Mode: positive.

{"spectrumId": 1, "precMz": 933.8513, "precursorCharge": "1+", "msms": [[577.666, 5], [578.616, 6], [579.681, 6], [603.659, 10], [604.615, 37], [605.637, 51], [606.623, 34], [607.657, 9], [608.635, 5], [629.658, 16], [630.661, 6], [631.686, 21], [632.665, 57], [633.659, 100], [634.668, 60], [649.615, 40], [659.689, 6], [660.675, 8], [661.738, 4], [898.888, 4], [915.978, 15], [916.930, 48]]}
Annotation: Tentative composition C58H113N2O6+. A better scan would help confirm this. Eluted at 72.0 min.

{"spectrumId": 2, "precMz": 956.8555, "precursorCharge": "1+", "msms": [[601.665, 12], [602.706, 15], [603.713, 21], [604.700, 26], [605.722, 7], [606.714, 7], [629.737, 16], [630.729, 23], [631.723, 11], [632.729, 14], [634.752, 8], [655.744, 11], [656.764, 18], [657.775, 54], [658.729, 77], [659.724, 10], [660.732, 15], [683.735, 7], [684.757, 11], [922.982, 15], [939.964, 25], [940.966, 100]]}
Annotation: Tentative composition C61H114NO6+. A better scan would help confirm this. Eluted at 72.1 min.

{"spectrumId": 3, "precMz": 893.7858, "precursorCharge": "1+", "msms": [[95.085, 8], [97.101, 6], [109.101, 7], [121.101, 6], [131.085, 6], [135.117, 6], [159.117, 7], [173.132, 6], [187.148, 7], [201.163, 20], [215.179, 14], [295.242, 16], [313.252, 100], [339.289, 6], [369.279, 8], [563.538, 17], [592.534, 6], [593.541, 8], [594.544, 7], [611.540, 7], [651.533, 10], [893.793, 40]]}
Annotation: Low-mass fragments fit 173.132 C13H17+, 159.117 C12H15+, 135.117 C10H15+, 131.085 C10H11+, 121.101 C9H13+, 109.101 C8H13+, 97.101 C7H13+, 95.085 C7H11+. No confident formula. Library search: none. Eluted at 71.8 min.

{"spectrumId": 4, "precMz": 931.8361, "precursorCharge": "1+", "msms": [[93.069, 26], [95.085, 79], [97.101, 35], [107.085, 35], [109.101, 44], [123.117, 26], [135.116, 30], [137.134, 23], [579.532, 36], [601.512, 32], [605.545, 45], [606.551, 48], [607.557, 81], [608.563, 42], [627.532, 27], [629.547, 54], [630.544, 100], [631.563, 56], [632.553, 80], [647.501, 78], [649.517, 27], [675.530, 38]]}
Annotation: Low-mass fragments fit 135.116 C10H15+, 123.117 C9H15+, 109.101 C8H13+, 107.085 C8H11+, 97.101 C7H13+, 95.085 C7H11+, 93.069 C7H9+. No confident formula. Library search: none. Eluted at 71.6 min.

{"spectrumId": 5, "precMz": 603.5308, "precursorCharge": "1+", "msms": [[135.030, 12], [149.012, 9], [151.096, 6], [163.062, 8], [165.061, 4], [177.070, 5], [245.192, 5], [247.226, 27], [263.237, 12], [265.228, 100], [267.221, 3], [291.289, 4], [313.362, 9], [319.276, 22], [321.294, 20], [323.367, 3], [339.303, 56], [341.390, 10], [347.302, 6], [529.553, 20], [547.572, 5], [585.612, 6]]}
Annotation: Tentative composition C39H71O4+. A better scan would help confirm this. Some main peaks are unassigned, so the spectrum may be mixed. Eluted at 71.5 min.

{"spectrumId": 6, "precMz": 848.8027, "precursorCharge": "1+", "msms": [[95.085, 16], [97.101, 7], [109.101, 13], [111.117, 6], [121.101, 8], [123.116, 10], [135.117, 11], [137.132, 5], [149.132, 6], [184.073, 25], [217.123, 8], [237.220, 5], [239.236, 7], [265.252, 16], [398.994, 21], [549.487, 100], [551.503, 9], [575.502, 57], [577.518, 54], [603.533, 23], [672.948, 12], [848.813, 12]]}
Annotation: Tentative composition C54H106NO5+. Eluted at 72.1 min.
Peak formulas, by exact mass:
  95.085: C7H11+
  97.101: C7H13+
  109.101: C8H13+
  111.117: C8H15+
  121.101: C9H13+
  123.116: C9H15+
  135.117: C10H15+
  137.132: C10H17+
  149.132: C11H17+
  184.073: C9H12O4+•
  217.123: C14H17O2+
  237.220: C16H29O+
  239.236: C16H31O+
  265.252: C18H33O+
  549.487: C35H65O4+
  551.503: C35H67O4+
  577.518: C37H69O4+
  848.813: C54H106NO5+ (precursor)

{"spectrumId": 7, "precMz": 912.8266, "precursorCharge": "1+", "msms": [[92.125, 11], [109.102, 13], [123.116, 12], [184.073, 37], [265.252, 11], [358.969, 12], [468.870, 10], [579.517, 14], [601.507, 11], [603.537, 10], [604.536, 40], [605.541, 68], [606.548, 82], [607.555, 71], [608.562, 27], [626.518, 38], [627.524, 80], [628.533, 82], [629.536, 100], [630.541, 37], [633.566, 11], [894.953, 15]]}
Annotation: Low-mass fragments fit 123.116 C9H15+, 109.102 C8H13+. No confident formula. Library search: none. Eluted at 72.1 min.

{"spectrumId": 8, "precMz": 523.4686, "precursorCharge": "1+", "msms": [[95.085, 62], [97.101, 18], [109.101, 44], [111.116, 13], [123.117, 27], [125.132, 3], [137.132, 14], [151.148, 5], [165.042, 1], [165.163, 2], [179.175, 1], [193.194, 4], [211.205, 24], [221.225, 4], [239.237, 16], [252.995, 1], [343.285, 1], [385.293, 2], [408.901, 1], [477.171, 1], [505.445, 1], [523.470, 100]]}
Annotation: Tentative composition C33H63O4+. Eluted at 71.8 min.
Peak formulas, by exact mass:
  95.085: C7H11+
  97.101: C7H13+
  109.101: C8H13+
  111.116: C8H15+
  123.117: C9H15+
  125.132: C9H17+
  137.132: C10H17+
  151.148: C11H19+
  193.194: C14H25+
  211.205: C14H27O+
  221.225: C16H29+
  239.237: C16H31O+
  523.470: C33H63O4+ (precursor)

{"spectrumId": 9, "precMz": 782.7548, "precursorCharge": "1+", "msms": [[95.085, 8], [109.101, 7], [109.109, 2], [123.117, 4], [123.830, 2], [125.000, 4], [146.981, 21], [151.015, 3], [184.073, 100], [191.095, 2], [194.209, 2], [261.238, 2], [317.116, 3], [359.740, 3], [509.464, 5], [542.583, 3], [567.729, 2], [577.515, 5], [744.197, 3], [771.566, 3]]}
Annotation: Low-mass fragments fit 109.101 C8H13+, 95.085 C7H11+. No confident formula. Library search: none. Eluted at 71.7 min.

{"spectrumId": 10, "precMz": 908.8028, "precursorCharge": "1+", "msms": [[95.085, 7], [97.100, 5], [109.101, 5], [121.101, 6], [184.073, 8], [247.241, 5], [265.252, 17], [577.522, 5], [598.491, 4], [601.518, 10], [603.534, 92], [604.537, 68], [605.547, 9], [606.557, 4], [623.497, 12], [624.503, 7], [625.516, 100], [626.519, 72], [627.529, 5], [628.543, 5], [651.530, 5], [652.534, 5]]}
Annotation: Tentative composition C59H106NO5+. Another ion of the same compound would help confirm this. Confidence 0.52. Eluted at 71.4 min.
Peak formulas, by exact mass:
  95.085: C7H11+
  97.100: C7H13+
  109.101: C8H13+
  121.101: C9H13+
  247.241: C18H31+
  265.252: C18H33O+
  601.518: C39H69O4+
  603.534: C39H71O4+
  605.547: C39H73O4+
  625.516: C41H69O4+

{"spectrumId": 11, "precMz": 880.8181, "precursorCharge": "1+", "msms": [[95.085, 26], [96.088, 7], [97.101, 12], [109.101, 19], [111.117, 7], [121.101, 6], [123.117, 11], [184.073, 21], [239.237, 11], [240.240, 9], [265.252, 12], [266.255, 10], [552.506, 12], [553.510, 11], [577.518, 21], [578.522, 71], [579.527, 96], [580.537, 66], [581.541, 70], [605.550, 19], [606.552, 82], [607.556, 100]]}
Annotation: Tentative composition C55H108NO6+. The selected precursor is its M+2 isotope peak. Eluted at 71.8 min.

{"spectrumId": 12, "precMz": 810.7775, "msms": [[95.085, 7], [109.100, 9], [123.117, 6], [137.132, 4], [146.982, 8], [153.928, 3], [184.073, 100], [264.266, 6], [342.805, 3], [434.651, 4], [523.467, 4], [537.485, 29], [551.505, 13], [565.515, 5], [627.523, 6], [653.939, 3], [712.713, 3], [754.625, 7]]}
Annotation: Low-mass fragments fit 123.117 C9H15+, 109.100 C8H13+, 95.085 C7H11+. No confident formula. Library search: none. Eluted at 71.8 min.

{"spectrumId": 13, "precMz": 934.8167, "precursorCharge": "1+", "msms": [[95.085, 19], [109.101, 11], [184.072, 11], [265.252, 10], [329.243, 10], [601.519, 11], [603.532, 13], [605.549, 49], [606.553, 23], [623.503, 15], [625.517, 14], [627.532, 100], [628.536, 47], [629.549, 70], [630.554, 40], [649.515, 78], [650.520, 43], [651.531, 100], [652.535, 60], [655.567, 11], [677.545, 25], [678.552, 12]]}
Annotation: Tentative composition C61H108NO5+. Eluted at 71.5 min.

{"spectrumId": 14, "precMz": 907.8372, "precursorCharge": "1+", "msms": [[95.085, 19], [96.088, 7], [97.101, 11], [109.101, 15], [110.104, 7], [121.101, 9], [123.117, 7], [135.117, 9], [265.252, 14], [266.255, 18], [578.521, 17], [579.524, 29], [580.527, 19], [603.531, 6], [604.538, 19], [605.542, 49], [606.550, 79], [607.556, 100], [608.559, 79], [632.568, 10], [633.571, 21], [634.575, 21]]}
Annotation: Low-mass fragments fit 135.117 C10H15+, 123.117 C9H15+, 121.101 C9H13+, 109.101 C8H13+, 97.101 C7H13+, 95.085 C7H11+. No confident formula. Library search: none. Eluted at 71.9 min.

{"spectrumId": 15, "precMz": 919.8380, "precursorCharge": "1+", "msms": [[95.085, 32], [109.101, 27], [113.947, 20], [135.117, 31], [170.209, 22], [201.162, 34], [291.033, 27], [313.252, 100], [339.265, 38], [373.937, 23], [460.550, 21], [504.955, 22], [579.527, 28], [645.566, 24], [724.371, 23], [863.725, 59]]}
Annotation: Low-mass fragments fit 135.117 C10H15+, 109.101 C8H13+, 95.085 C7H11+. No confident formula. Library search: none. Eluted at 71.9 min.

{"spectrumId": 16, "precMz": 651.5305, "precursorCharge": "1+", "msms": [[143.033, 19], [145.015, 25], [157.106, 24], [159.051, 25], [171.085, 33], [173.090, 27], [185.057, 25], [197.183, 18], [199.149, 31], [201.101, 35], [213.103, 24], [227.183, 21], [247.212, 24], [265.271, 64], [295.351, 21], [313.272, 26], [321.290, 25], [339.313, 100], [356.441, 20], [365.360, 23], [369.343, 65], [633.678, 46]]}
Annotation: Tentative composition C43H71O4+. A better scan would help confirm this. Some main peaks are unassigned, so the spectrum may be mixed. Eluted at 71.5 min.

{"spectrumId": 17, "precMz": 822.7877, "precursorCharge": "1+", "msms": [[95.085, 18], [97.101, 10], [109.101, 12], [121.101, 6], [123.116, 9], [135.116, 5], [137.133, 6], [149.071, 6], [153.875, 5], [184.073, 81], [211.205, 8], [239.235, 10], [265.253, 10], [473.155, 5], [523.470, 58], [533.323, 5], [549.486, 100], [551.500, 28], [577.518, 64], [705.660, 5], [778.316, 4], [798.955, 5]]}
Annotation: Low-mass fragments fit 137.133 C10H17+, 123.116 C9H15+, 121.101 C9H13+, 109.101 C8H13+, 97.101 C7H13+, 95.085 C7H11+. No confident formula. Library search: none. Eluted at 72.1 min.

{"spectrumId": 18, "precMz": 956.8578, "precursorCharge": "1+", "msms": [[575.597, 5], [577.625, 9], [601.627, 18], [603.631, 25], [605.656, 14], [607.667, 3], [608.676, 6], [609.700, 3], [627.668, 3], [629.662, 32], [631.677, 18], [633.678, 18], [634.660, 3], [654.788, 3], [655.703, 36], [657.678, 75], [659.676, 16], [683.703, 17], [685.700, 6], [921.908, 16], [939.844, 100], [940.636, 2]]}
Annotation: Tentative composition C61H114NO6+. Eluted at 72.2 min.

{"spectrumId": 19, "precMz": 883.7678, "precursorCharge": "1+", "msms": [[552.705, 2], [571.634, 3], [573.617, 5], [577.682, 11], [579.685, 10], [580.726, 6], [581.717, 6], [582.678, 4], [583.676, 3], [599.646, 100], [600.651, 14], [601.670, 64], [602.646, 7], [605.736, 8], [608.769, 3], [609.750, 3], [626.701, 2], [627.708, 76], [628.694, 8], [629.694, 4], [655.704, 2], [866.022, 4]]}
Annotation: Ion formula C55H104NaO6+; adduct and structure open. A better scan would help confirm this. Eluted at 72.1 min.

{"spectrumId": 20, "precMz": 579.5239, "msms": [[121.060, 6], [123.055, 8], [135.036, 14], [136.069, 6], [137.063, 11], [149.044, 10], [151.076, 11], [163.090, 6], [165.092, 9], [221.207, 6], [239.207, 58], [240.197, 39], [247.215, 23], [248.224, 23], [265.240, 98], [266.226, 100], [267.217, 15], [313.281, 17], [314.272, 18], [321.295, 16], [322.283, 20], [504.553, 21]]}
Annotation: Low-mass fragments fit 165.092 C10H13O2+, 151.076 C9H11O2+. No confident formula. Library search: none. Eluted at 71.3 min.

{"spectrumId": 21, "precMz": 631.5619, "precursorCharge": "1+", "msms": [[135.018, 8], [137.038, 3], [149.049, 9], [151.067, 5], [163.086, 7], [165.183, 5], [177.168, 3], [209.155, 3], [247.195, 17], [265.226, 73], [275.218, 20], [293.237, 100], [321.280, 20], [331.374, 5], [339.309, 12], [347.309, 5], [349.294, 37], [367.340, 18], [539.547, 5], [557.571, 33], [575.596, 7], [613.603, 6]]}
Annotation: Tentative composition C41H75O4+. A better scan would help confirm this. Some main peaks are unassigned, so the spectrum may be mixed. Eluted at 72.0 min.

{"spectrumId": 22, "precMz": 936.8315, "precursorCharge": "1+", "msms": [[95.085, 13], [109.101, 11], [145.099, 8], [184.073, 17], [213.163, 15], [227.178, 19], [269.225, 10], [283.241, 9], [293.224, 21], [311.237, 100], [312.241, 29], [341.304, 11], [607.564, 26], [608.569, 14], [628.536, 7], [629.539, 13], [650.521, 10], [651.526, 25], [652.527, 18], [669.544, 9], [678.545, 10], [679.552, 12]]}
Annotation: Tentative composition C61H110NO5+. Eluted at 71.7 min.
Peak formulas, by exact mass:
  95.085: C7H11+
  109.101: C8H13+
  184.073: C9H12O4+•
  213.163: C16H21+
  227.178: C17H23+
  269.225: C20H29+
  283.241: C21H31+
  311.237: C22H31O+
  341.304: C21H41O3+
  607.564: C39H75O4+
  629.539: C40H71NO4+•
  652.527: C42H70NO4+
  669.544: C43H73O5+
  679.552: C44H73NO4+•

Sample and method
Organism or sample type: Homo sapiens
Mass spectrometer: LTQ Orbitrap Velos
Preparation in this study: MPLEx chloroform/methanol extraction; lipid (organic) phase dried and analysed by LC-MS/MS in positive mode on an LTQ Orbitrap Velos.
Material: Calu-3 2B4 cells
Treatment: icMERS-CoV infection
Time: 12 hours
Method: lipidomics, positive mode
Dataset: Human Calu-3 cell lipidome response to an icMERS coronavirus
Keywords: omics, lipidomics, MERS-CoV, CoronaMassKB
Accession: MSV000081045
